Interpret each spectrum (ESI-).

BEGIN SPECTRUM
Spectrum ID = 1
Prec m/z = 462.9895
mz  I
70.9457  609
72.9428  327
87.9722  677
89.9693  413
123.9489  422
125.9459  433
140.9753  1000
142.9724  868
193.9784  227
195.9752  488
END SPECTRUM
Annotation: Likely inorganic or metal-containing ion. (p = 0.80). RT = 3.3 min Collision energy 35.

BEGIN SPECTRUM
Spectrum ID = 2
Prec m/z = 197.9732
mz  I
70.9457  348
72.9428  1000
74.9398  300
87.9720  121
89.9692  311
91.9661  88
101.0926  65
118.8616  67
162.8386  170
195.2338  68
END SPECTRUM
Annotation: Likely inorganic or metal-containing ion. (p = 0.80). RT = 3.3 min Collision energy 35.

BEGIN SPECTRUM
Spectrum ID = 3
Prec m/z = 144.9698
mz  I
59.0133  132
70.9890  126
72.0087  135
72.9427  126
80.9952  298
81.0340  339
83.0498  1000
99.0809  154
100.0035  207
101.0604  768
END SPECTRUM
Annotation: No confident match or formula. The spectrum may be mixed. RT = 3.3 min Collision energy 35.

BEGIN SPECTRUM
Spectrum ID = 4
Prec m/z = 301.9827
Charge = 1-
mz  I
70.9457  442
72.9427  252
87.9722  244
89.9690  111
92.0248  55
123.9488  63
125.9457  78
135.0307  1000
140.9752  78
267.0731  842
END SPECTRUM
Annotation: No confident match or formula. RT = 3.3 min Collision energy 35.

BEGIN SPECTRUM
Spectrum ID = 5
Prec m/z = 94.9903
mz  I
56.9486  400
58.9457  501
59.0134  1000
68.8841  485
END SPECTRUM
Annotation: Likely inorganic or metal-containing ion. (p = 0.65). RT = 3.4 min Collision energy 35.

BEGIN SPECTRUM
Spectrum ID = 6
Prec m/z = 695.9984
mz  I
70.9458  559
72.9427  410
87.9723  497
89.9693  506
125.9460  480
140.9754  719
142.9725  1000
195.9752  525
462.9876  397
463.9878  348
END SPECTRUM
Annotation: Likely inorganic or metal-containing ion. (p = 0.80) The spectrum may be mixed. RT = 3.3 min Collision energy 35.

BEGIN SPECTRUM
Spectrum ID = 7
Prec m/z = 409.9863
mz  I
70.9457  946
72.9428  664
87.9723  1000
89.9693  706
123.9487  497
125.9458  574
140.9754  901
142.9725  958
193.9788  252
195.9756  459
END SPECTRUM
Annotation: Likely inorganic or metal-containing ion. (p = 0.80) The spectrum may be mixed. RT = 3.2 min Collision energy 35.

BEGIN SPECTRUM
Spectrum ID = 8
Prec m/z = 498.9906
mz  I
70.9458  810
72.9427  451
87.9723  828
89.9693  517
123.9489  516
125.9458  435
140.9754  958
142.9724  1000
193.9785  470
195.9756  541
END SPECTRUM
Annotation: Likely inorganic or metal-containing ion. (p = 0.80) The spectrum may be mixed. RT = 3.2 min Collision energy 35.

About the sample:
Organism or sample type: Vibrio cholerae
Acquired on: Thermo Fusion Orbitrap
Method: hilic neg
Strain: N16961 background
Material: bacterial cells
Sample: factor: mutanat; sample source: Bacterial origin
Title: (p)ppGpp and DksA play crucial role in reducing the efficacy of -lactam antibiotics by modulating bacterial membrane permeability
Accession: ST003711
